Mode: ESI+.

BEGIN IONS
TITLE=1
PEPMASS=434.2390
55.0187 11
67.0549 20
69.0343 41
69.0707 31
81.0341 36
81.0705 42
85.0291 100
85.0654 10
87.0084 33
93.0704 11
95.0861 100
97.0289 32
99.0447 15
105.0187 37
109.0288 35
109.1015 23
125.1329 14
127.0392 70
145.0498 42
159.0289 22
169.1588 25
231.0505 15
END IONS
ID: Ion C20H36NO9+, likely [M+NH4]+ of C20H32O9; structure open. Estimated probability 0.77. Collision energy 27.5.
Fragment ions: 55.0187 C3H3O+; 67.0549 C5H7+; 69.0343 C4H5O+; 69.0707 C5H9+; 81.0341 C5H5O+; 81.0705 C6H9+; 85.0291 C4H5O2+; 85.0654 C5H9O+; 87.0084 C3H3O3+; 93.0704 C7H9+; 95.0861 C7H11+; 97.0289 C5H5O2+; 99.0447 C5H7O2+; 105.0187 C3H5O4+; 109.0288 C6H5O2+; 109.1015 C8H13+; 125.1329 C9H17+; 127.0392 C6H7O3+; 145.0498 C6H9O4+; 159.0289 C6H7O5+; 169.1588 C11H21O+; 231.0505 C9H11O7+

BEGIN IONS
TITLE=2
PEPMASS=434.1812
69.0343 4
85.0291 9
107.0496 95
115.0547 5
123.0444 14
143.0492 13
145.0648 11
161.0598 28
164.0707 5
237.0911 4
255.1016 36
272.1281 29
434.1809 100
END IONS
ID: [M+H]+ of C22H27NO8; a weak lead is OCC1OC(Oc2ccc(CC3NCCc4cc(O)c(O)cc43)cc2)C(O)C(O)C1O or something close to it. Class: Isoquinolines and derivatives. Estimated probability 0.53. Collision energy 27.5.
Ranked candidates for C22H27NO8 [M+H]+: OCC1OC(Oc2ccc(CC3NCCc4cc(O)c(O)cc43)cc2)C(O)C(O)C1O: 53%; not listed: 47%
Fragment ions: 69.0343 C4H5O+; 85.0291 C4H5O2+; 107.0496 C7H7O+; 115.0547 C9H7+; 123.0444 C7H7O2+; 143.0492 C10H7O+; 145.0648 C10H9O+; 161.0598 C10H9O2+; 164.0707 C9H10NO2+; 237.0911 C16H13O2+; 255.1016 C16H15O3+; 272.1281 C16H18NO3+; 434.1809 C22H28NO8+ precursor

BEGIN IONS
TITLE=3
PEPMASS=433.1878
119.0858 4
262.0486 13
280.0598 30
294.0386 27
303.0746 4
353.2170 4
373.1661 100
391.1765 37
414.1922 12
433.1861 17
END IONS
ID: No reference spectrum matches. No confident formula. Losses from the precursor: C2H2O to 391.1765, C2H4O2 to 373.1661. Collision energy 27.5.

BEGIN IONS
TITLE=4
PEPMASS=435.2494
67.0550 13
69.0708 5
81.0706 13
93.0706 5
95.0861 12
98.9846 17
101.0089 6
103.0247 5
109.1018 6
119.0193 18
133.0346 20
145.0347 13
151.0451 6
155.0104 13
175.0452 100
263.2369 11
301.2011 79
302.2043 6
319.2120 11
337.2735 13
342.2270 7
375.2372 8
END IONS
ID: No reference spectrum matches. No confident formula. Losses from the precursor: H3PO4 to 337.2735. Fragments with one fitting formula: 109.1018 C8H13+, 95.0861 C7H11+. Collision energy 27.5.

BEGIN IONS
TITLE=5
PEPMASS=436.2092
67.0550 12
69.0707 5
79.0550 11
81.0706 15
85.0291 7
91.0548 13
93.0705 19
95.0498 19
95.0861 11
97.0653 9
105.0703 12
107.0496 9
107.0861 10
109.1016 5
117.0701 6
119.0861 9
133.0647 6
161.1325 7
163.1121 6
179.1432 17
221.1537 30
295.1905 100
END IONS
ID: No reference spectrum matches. No confident formula. Losses from the precursor: C2H8NO4P to 295.1905. Fragments with one fitting formula: 163.1121 C11H15O+, 161.1325 C12H17+, 119.0861 C9H11+, 117.0701 C9H9+, 109.1016 C8H13+, 107.0861 C8H11+, 107.0496 C7H7O+, 105.0703 C8H9+, 97.0653 C6H9O+, 95.0861 C7H11+, 93.0705 C7H9+, 91.0548 C7H7+. Collision energy 27.5.

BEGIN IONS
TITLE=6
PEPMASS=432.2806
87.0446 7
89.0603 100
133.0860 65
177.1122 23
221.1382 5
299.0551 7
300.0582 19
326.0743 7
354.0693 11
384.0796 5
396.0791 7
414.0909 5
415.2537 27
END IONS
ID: [M+NH4]+ of C18H38O10, probably Nonaethylene glycol, OCCOCCOCCOCCOCCOCCOCCOCCOCCO. Class: Organooxygen compounds. Estimated probability 0.85. Collision energy 27.5.
Ranked candidates for C18H38O10 [M+NH4]+: Nonaethylene glycol, OCCOCCOCCOCCOCCOCCOCCOCCOCCO: 85%; not listed: 15%
Fragment ions: 87.0446 C4H7O2+; 89.0603 C4H9O2+; 133.0860 C6H13O3+; 177.1122 C8H17O4+; 221.1382 C10H21O5+; 415.2537 C18H39O10+ (NH3 lost)

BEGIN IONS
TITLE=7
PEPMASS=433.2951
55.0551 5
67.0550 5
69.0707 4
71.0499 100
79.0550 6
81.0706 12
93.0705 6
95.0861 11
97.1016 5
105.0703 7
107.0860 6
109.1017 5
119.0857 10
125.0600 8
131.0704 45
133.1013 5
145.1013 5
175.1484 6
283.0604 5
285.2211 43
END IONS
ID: Best ion formula, uncertain: C26H41O5+. The call may need more than this one scan. Estimated probability 0.65. Collision energy 27.5.
Fragment ions: 55.0551 C4H7+; 67.0550 C5H7+; 69.0707 C5H9+; 71.0499 C4H7O+; 79.0550 C6H7+; 81.0706 C6H9+; 93.0705 C7H9+; 95.0861 C7H11+; 97.1016 C7H13+; 105.0703 C8H9+; 107.0860 C8H11+; 109.1017 C8H13+; 119.0857 C9H11+; 125.0600 C7H9O2+; 131.0704 C6H11O3+; 133.1013 C10H13+; 145.1013 C11H13+; 175.1484 C13H19+; 285.2211 C20H29O+

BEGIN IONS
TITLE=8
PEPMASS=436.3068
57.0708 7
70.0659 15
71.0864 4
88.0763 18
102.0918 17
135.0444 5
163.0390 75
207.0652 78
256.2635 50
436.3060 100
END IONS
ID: Ion C25H42NO5+, likely [M+H]+ of C25H41NO5; structure open. Estimated probability 0.80. Collision energy 27.5.
Ranked candidates for C25H41NO5 [M+H]+: CCCCCCCCCCCCN(CCO)CCOC(=O)c1ccc(C(=O)OC)cc1 (in silico): 16%; not listed: 84%
Fragment ions: 57.0708 C4H9+; 70.0659 C4H8N+; 71.0864 C5H11+; 88.0763 C4H10NO+; 102.0918 C5H12NO+; 135.0444 C8H7O2+; 163.0390 C9H7O3+; 207.0652 C11H11O4+; 256.2635 C16H34NO+; 436.3060 C25H42NO5+ precursor

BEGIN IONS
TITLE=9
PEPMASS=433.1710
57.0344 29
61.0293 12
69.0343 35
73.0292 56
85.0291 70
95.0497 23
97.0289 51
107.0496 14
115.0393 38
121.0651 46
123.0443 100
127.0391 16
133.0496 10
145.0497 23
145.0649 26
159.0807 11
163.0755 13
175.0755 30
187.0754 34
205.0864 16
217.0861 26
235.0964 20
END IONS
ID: [M+H]+ of C19H28O11; a weak lead is OCC1OC(OCCc2ccc(O)cc2)C(OC2OCC(O)C(O)C2O)C(O)C1O or something close to it. Estimated probability 0.50. Collision energy 27.5.
Fragment ions: 57.0344 C3H5O+; 61.0293 C2H5O2+; 69.0343 C4H5O+; 73.0292 C3H5O2+; 85.0291 C4H5O2+; 95.0497 C6H7O+; 97.0289 C5H5O2+; 107.0496 C7H7O+; 115.0393 C5H7O3+; 121.0651 C8H9O+; 123.0443 C7H7O2+; 127.0391 C6H7O3+; 133.0496 C5H9O4+; 145.0497 C6H9O4+; 145.0649 C10H9O+; 159.0807 C11H11O+; 163.0755 C10H11O2+; 175.0755 C11H11O2+; 187.0754 C12H11O2+; 205.0864 C12H13O3+; 217.0861 C13H13O3+; 235.0964 C13H15O4+

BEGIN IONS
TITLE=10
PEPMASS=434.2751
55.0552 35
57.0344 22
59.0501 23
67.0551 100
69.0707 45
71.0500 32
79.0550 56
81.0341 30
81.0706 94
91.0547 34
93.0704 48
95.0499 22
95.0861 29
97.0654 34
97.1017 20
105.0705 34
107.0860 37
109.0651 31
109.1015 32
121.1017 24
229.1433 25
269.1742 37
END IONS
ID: Best ion formula, uncertain: C21H40NO8+. The call may need more than this one scan. Estimated probability 0.65. Collision energy 27.5.
Fragment ions: 55.0552 C4H7+; 57.0344 C3H5O+; 59.0501 C3H7O+; 67.0551 C5H7+; 69.0707 C5H9+; 71.0500 C4H7O+; 79.0550 C6H7+; 81.0341 C5H5O+; 81.0706 C6H9+; 91.0547 C7H7+; 93.0704 C7H9+; 95.0499 C6H7O+; 95.0861 C7H11+; 97.0654 C6H9O+; 97.1017 C7H13+; 105.0705 C8H9+; 107.0860 C8H11+; 109.0651 C7H9O+; 109.1015 C8H13+; 121.1017 C9H13+; 229.1433 C12H21O4+; 269.1742 C15H25O4+

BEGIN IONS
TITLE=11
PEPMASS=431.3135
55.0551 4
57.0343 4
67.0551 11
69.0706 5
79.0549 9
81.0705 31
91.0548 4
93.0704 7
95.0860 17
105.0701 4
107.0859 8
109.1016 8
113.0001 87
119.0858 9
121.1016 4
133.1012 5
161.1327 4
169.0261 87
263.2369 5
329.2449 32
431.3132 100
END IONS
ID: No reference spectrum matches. Ranked ion formulas (unconfirmed): C25H44NaO4+ 0.15. Fragments with one fitting formula: 133.1012 C10H13+, 119.0858 C9H11+, 109.1016 C8H13+, 107.0859 C8H11+, 95.0860 C7H11+, 93.0704 C7H9+, 79.0549 C6H7+. Collision energy 27.5.

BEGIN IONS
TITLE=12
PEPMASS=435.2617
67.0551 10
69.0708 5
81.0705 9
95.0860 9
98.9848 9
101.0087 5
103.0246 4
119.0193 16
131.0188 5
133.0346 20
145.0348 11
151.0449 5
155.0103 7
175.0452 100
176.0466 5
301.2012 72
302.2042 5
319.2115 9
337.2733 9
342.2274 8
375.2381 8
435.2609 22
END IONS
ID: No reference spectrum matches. No confident formula. Fragments with one fitting formula: 95.0860 C7H11+, 81.0705 C6H9+. Collision energy 27.5.

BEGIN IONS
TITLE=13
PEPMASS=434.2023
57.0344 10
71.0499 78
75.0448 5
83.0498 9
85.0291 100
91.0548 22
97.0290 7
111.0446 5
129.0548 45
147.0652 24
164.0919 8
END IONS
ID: [M+NH4]+ of C19H28O10; a weak lead is CC1OC(OC2C(OCc3ccccc3)OC(CO)C(O)C2O)C(O)C(O)C1O or something close to it. Class: Organooxygen compounds. Estimated probability 0.52. Collision energy 27.5.
Ranked candidates for C19H28O10 [M+NH4]+: hydrangeifolin I, CC1OC(OCC2OC(OCc3ccccc3)C(O)C(O)C2O)C(O)C(O)C1O: 15%; CC1OC(OC2C(OCc3ccccc3)OC(CO)C(O)C2O)C(O)C(O)C1O: 12%; not listed: 73%
Fragment ions: 57.0344 C3H5O+; 71.0499 C4H7O+; 75.0448 C3H7O2+; 83.0498 C5H7O+; 85.0291 C4H5O2+; 91.0548 C7H7+; 97.0290 C5H5O2+; 111.0446 C6H7O2+; 129.0548 C6H9O3+; 147.0652 C6H11O4+; 164.0919 C6H14NO4+

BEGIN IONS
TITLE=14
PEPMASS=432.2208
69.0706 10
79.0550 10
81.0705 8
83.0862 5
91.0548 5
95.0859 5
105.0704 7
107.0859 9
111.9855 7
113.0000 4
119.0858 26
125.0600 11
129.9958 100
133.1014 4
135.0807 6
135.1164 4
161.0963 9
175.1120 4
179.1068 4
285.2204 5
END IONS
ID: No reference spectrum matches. Ranked ion formulas (unconfirmed): C24H34NO4S+ 0.32. Fragments with one fitting formula: 135.0807 C9H11O+, 125.0600 C7H9O2+, 119.0858 C9H11+, 107.0859 C8H11+, 105.0704 C8H9+, 95.0859 C7H11+, 91.0548 C7H7+. Collision energy 27.5.

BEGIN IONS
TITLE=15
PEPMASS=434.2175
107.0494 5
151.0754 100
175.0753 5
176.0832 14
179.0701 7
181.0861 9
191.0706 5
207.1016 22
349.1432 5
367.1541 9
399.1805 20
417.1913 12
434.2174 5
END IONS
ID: [M+NH4]+ of C23H28O7; best candidate, uncertain: COc1ccc(CC2C(=O)OCC2Cc2cc(OC)c(OC)c(OC)c2)cc1OC. Class: Furanoid lignans. Estimated probability 0.54. Collision energy 27.5.
Ranked candidates for C23H28O7 [M+NH4]+: COc1ccc(CC2C(=O)OCC2Cc2cc(OC)c(OC)c(OC)c2)cc1OC: 54%; not listed: 46%
Fragment ions: 107.0494 C7H7O+; 151.0754 C9H11O2+; 175.0753 C11H11O2+; 176.0832 C11H12O2+•; 179.0701 C10H11O3+; 181.0861 C10H13O3+; 191.0706 C11H11O3+; 207.1016 C12H15O3+; 349.1432 C22H21O4+ (CH11NO3 lost); 367.1541 C22H23O5+ (CH9NO2 lost); 399.1805 C23H27O6+ (H2O + NH3 lost); 417.1913 C23H29O7+ (NH3 lost); 434.2174 C23H32NO7+ precursor

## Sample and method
Source given for the study: Sagittaria trifolia
Acquired on: Q Exactive
Study: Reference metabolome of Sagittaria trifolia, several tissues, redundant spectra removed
